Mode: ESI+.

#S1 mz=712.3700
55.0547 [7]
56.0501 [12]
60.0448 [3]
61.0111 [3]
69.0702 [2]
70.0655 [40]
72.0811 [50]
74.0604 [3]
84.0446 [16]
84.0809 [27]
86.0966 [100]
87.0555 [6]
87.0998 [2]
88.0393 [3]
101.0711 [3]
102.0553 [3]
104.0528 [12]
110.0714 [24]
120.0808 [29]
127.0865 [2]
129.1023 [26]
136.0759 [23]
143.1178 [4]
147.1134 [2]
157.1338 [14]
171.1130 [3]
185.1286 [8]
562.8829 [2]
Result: Low-mass fragments fit 157.1338 C8H17N2O+, 136.0759 C8H10NO+, 129.1023 C6H13N2O+, 120.0808 C8H10N+, 110.0714 C5H8N3+, 87.0555 C3H7N2O+, 86.0966 C5H12N+, 84.0809 C5H10N+, 84.0446 C4H6NO+, 72.0811 C4H10N+, 70.0655 C4H8N+, 56.0501 C3H6N+, 55.0547 C4H7+. Often a marker: 136.0759 (tyrosine immonium), 120.0808 (phenylalanine immonium), 110.0714 (histidine immonium); isomers are possible. RT = 4.6 min

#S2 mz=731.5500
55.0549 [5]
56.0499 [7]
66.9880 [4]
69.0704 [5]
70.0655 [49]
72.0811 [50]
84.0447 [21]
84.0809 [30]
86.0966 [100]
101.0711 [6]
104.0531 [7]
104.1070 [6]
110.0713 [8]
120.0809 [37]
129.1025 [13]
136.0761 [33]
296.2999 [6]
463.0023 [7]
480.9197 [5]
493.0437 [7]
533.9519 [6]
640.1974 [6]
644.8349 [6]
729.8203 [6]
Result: Low-mass fragments fit 136.0761 C8H10NO+, 129.1025 C6H13N2O+, 120.0809 C8H10N+, 110.0713 C5H8N3+, 104.1070 C5H14NO+, 101.0711 C4H9N2O+, 86.0966 C5H12N+, 84.0809 C5H10N+, 84.0447 C4H6NO+, 72.0811 C4H10N+, 70.0655 C4H8N+, 69.0704 C5H9+, 56.0499 C3H6N+, 55.0549 C4H7+. Often a marker: 136.0761 (tyrosine immonium), 120.0809 (phenylalanine immonium), 86.0966 (leucine or isoleucine immonium); isomers are possible. Tentative formulas, best first: C50H71N2O2+ 0.08. RT = 5.5 min

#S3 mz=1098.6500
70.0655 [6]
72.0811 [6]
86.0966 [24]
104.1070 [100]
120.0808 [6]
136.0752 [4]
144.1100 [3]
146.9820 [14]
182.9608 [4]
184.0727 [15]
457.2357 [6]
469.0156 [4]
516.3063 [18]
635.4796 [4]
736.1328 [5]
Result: Low-mass fragments fit 120.0808 C8H10N+, 104.1070 C5H14NO+, 86.0966 C5H12N+, 72.0811 C4H10N+, 70.0655 C4H8N+. Often a marker: 104.1070 (choline); isomers are possible. RT = 5.9 min

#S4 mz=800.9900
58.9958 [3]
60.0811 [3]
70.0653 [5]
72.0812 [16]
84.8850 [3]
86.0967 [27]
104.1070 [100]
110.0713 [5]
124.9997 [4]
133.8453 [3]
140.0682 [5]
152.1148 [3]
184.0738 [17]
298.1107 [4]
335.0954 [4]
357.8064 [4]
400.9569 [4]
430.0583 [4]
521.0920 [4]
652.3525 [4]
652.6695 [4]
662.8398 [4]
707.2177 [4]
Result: Low-mass fragments fit 104.1070 C5H14NO+, 86.0967 C5H12N+, 72.0812 C4H10N+, 70.0653 C4H8N+. Often a marker: 104.1070 (choline); isomers are possible. RT = 6.3 min

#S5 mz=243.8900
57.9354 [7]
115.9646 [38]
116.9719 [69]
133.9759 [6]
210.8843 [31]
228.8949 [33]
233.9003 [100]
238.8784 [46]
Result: Likely inorganic or metal-containing ion. (p = 0.80). RT = 10.8 min

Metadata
Species: Mus musculus
Instrument: Q Exactive
Sample: material: colon; extract: methanol-water (1:1); method: reverse phase C18, positive ESI, Q Exactive
Dataset: ABX 3D Mouse Plates 1-16
